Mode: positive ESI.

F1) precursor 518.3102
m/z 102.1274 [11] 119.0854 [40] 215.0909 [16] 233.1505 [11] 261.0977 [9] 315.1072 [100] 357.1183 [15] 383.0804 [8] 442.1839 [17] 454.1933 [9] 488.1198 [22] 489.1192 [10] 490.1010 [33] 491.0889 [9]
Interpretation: Low-mass fragments fit 119.0854 C9H11+, 102.1274 C6H16N+. tR 8.2 min.

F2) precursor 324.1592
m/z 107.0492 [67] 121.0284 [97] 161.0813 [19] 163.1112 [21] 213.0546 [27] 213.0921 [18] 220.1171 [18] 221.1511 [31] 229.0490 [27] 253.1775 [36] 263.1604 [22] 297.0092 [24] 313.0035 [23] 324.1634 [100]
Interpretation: Ion formula probably C20H22NO3+. A better scan would help confirm this. tR 8.3 min.

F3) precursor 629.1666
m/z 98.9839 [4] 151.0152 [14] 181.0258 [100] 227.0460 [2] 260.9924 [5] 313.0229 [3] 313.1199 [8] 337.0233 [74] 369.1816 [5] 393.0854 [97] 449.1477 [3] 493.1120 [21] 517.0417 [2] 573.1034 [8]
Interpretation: Formula candidates: C20H38O20P+ (94% of fragment height); C25H34NaO17+ (94% of fragment height). Top candidate: [M+H]+ of C20H37O20P. If C20H38O20P+: peaks explained: 573.1034 C16H30O20P+, 493.1120 C19H26O13P+, 393.0854 C11H21O15+, 337.0233 C7H13O15+, 313.1199 C15H22O5P+, 181.0258 C5H10O5P+, 151.0152 C4H8O4P+, 98.9839 H4O4P+. tR 8.4 min.

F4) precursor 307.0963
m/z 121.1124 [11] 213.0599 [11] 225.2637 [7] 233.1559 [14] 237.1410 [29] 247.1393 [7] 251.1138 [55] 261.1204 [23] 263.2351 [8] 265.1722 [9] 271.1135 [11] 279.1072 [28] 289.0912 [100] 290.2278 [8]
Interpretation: Ion formula C19H15O4+; adduct and structure open. A better scan would help confirm this. Much of the strong signal is not assigned to this ion. tR 8.6 min.

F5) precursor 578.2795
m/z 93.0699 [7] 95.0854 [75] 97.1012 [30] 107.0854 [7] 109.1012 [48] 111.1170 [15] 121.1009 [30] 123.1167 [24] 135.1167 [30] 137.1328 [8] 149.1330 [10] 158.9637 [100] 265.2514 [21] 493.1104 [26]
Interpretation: Low-mass fragments fit 149.1330 C11H17+, 137.1328 C10H17+, 135.1167 C10H15+, 123.1167 C9H15+, 121.1009 C9H13+, 111.1170 C8H15+, 109.1012 C8H13+, 107.0854 C8H11+, 97.1012 C7H13+, 95.0854 C7H11+, 93.0699 C7H9+. tR 8.6 min.

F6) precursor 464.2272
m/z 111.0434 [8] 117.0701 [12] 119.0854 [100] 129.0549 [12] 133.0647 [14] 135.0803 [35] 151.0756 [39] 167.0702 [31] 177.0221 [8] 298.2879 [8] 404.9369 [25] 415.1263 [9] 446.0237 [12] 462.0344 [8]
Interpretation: Ion formula probably C24H34NO8+. tR 8.7 min.
Peak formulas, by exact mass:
  111.0434 C6H7O2+
  117.0701 C9H9+
  119.0854 C9H11+
  129.0549 C6H9O3+
  133.0647 C9H9O+
  135.0803 C9H11O+
  151.0756 C9H11O2+
  167.0702 C9H11O3+

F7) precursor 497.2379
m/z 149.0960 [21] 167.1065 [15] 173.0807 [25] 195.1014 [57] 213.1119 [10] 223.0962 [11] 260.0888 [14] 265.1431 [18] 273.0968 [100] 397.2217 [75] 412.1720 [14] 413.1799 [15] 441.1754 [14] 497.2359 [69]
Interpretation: Formula candidates: C25H37O10+ (100% of fragment height). Top candidate: [M+H]+ of C25H36O10. If C25H37O10+: main product ions: 441.1754 C21H29O10+, 413.1799 C20H29O9+, 397.2217 C21H33O7+, 273.0968 C12H17O7+, 265.1431 C15H21O4+, 223.0962 C12H15O4+, 213.1119 C11H17O4+, 195.1014 C11H15O3+, 173.0807 C8H13O4+, 167.1065 C10H15O2+, 149.0960 C10H13O+. Precursor loses C4H8 to 441.1754. tR 8.7 min.

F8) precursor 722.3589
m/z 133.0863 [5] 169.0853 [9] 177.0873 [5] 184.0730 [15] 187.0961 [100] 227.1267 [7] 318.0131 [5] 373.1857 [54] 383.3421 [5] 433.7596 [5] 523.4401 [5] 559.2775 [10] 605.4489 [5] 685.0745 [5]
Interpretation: C33H56NO16+; most likely C33H52O16 as [M+NH4]+. No structure assigned. tR 8.8 min.
Peak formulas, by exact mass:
  133.0863 C6H13O3+
  169.0853 C9H13O3+
  184.0730 C9H12O4+•
  187.0961 C9H15O4+
  227.1267 C12H19O4+
  373.1857 C18H29O8+

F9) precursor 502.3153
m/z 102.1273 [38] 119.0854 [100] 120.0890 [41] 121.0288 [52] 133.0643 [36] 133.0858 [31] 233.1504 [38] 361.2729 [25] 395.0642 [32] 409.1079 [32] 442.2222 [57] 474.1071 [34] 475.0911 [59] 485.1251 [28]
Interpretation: Low-mass fragments fit 133.0858 C6H13O3+, 119.0854 C9H11+, 102.1273 C6H16N+. Possible markers: 133.0858 (polyethylene glycol unit). tR 8.9 min.

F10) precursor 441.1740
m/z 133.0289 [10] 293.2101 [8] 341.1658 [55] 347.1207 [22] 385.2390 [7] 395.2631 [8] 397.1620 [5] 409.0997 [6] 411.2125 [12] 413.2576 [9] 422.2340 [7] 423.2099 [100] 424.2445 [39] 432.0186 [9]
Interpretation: Ion formula probably C21H29O10+. A better scan would help confirm this. Much of the strong signal is not assigned to this ion. tR 8.9 min.

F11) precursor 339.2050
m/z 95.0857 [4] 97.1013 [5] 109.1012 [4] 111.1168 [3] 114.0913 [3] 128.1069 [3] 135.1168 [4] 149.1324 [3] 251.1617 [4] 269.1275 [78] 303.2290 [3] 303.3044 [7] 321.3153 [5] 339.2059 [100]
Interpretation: Ion formula probably C21H27N2O2+. tR 8.9 min.
Peak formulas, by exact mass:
  95.0857 C7H11+
  97.1013 C7H13+
  109.1012 C8H13+
  135.1168 C10H15+
  269.1275 C16H17N2O2+ (loss of C5H10)
  339.2059 C21H27N2O2+ precursor

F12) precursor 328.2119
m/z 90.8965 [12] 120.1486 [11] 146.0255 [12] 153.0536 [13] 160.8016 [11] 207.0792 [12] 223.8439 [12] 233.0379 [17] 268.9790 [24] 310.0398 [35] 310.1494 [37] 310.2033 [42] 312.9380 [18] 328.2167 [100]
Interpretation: Ion formula probably C17H30NO5+. A better scan would help confirm this. tR 9.0 min.

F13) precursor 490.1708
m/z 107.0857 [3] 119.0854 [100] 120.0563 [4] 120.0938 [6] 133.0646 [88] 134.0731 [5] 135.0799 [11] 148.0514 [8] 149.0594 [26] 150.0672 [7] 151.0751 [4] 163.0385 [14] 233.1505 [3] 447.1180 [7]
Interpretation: Formula candidates: C16H34N3O10P2+ (98% of fragment height). Low-mass fragments fit 119.0854 C9H11+. tR 9.1 min.

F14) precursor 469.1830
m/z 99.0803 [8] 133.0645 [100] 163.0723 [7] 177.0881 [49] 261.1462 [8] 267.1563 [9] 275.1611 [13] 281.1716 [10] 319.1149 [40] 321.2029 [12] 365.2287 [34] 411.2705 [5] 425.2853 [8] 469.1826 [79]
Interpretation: Ion formula probably C24H30NaO8+. A better scan would help confirm this. tR 9.1 min.
Peak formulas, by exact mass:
  99.0803 C6H11O+
  133.0645 C9H9O+
  163.0723 C8H12NaO2+
  177.0881 C9H14NaO2+
  261.1462 C14H22NaO3+
  267.1563 C13H24NaO4+
  275.1611 C15H24NaO3+ (loss of C9H6O5)
  319.1149 C15H20NaO6+ (loss of C9H10O2)
  469.1826 C24H30NaO8+ precursor

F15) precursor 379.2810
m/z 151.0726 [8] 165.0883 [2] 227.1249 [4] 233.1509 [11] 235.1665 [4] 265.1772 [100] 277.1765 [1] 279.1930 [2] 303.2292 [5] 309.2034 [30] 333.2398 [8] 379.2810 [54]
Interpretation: Formula candidates: C21H40NaO4+ (100% of fragment height). tR 9.2 min.

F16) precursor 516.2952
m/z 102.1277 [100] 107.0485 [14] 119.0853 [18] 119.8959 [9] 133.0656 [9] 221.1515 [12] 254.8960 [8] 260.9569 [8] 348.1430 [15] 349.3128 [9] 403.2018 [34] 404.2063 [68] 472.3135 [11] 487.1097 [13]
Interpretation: Low-mass fragments fit 119.0853 C9H11+, 102.1277 C6H16N+. tR 9.2 min.

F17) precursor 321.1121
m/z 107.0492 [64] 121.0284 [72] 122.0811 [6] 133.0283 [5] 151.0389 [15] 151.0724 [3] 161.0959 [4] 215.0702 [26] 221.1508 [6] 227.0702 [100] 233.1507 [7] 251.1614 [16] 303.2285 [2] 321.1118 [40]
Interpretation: C20H17O4+; most likely C20H16O4 as [M+H]+. No structure assigned. tR 9.3 min.
Peak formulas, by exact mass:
  107.0492 C7H7O+
  121.0284 C7H5O2+
  133.0283 C8H5O2+ (loss of C12H12O2)
  151.0389 C8H7O3+ (loss of C12H10O)
  215.0702 C13H11O3+ (loss of C7H6O)
  227.0702 C14H11O3+ (loss of C6H6O)
  321.1118 C20H17O4+ precursor

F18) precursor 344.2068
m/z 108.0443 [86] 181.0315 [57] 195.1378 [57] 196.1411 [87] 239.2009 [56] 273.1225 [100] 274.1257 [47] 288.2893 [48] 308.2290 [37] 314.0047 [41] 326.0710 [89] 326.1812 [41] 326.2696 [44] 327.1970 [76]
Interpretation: Ion formula probably C17H30NO6+. A better scan would help confirm this. tR 9.3 min.

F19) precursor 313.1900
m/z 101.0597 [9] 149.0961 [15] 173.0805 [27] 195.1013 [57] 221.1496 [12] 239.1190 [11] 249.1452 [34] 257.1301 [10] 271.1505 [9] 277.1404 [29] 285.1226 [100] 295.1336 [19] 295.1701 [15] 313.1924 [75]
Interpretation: Low-mass fragments fit 149.0961 C10H13O+, 101.0597 C5H9O2+. tR 9.4 min.

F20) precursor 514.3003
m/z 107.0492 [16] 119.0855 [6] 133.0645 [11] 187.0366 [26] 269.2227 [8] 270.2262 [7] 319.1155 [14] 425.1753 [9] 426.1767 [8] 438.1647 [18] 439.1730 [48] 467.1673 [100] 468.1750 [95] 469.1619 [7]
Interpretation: Low-mass fragments fit 119.0855 C9H11+, 107.0492 C7H7O+. tR 9.5 min.

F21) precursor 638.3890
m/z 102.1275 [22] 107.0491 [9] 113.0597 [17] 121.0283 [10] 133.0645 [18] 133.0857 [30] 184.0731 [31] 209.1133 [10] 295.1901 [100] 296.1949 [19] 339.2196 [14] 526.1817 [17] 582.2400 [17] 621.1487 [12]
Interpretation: Low-mass fragments fit 113.0597 C6H9O2+, 107.0491 C7H7O+, 102.1275 C6H16N+. tR 9.5 min.

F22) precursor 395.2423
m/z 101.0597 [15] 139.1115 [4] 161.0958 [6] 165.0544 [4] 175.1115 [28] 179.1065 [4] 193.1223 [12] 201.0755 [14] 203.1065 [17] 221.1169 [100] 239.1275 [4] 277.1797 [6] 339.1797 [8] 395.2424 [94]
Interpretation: Ion formula probably C22H35O6+. This ion alone may not settle the call. tR 9.6 min.
Peak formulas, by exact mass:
  101.0597 C5H9O2+
  139.1115 C9H15O+
  161.0958 C11H13O+
  165.0544 C9H9O3+
  175.1115 C12H15O+
  179.1065 C11H15O2+
  193.1223 C12H17O2+
  201.0755 C9H13O5+ (loss of C13H22O)
  203.1065 C13H15O2+ (loss of C9H20O4)
  221.1169 C13H17O3+ (loss of C9H18O3)
  277.1797 C17H25O3+ (loss of C5H10O3)
  339.1797 C18H27O6+ (loss of C4H8)
  395.2424 C22H35O6+ precursor

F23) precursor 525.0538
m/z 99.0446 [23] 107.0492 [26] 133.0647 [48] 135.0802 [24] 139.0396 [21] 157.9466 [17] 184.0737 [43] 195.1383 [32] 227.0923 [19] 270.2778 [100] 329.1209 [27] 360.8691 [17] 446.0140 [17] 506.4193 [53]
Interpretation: Low-mass fragments fit 139.0396 C7H7O3+, 107.0492 C7H7O+, 99.0446 C5H7O2+. tR 9.7 min.

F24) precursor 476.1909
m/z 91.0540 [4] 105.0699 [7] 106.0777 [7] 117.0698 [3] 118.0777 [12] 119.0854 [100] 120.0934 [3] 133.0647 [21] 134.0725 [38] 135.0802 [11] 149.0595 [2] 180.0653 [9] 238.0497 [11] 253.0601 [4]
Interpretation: Ion formula probably C24H30NO9+. This ion alone may not settle the call. tR 9.7 min.
Peak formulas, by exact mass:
  105.0699 C8H9+
  118.0777 C9H10+•
  119.0854 C9H11+
  133.0647 C9H9O+
  134.0725 C9H10O+•
  135.0802 C9H11O+
  180.0653 C9H10NO3+
  238.0497 C14H8NO3+

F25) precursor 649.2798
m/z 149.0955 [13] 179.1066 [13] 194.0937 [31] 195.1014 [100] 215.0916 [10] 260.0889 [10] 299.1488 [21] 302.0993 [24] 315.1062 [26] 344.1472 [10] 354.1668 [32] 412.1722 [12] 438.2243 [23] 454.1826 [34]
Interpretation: Formula candidates: C28H45N2O15+ (100% of fragment height). tR 9.7 min.

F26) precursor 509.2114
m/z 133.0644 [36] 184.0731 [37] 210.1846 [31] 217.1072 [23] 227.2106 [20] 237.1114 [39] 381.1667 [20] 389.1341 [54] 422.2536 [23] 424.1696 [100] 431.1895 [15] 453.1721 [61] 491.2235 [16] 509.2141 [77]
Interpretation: No annotation. tR 9.8 min.

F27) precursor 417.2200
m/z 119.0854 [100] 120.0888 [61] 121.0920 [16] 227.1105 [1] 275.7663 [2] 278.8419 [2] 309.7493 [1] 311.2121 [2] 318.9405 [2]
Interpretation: Formula candidates: C23H33N2O3S+ (69% of fragment height). Low-mass fragments fit 119.0854 C9H11+. tR 9.9 min.

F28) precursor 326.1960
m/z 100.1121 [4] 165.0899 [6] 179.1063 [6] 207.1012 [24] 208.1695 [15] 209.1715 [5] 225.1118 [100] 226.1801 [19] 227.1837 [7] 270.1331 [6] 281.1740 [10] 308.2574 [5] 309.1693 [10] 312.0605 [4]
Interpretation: Ion formula probably C17H28NO5+. tR 9.9 min.
Peak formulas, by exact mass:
  165.0899 C10H13O2+ (loss of C7H15NO3)
  179.1063 C11H15O2+ (loss of C6H13NO3)
  207.1012 C12H15O3+ (loss of C5H13NO2)
  208.1695 C13H22NO+ (loss of C4H6O4)
  225.1118 C12H17O4+ (loss of C5H11NO)
  226.1801 C13H24NO2+ (loss of C4H4O3)
  270.1331 C13H20NO5+ (loss of C4H8)
  281.1740 C16H25O4+ (loss of CH3NO)
  309.1693 C17H25O5+ (loss of NH3)

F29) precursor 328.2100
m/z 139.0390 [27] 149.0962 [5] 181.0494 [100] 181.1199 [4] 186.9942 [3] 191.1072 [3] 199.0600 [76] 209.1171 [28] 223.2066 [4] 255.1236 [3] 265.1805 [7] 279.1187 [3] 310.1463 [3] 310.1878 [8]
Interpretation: C17H30NO5+; most likely C17H26O5 as [M+NH4]+. No structure assigned. tR 10.1 min.
Peak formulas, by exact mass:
  139.0390 C7H7O3+ (loss of C10H23NO2)
  149.0962 C10H13O+ (loss of C7H17NO4)
  199.0600 C9H11O5+ (loss of C8H19N)
  209.1171 C12H17O3+ (loss of C5H13NO2)
  265.1805 C16H25O3+ (loss of CH5NO2)

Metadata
Sample origin: Homo sapiens
Instrument: LTQ Orbitrap Velos
Preparation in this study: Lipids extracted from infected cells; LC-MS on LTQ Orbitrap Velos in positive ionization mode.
Time: 0 h post-infection
Method: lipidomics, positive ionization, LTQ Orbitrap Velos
Material: cells
Dose: MOI 5
Treatment: icSARS-CoV delta ORF6 mutant infection
Strain: 2B4
Dataset: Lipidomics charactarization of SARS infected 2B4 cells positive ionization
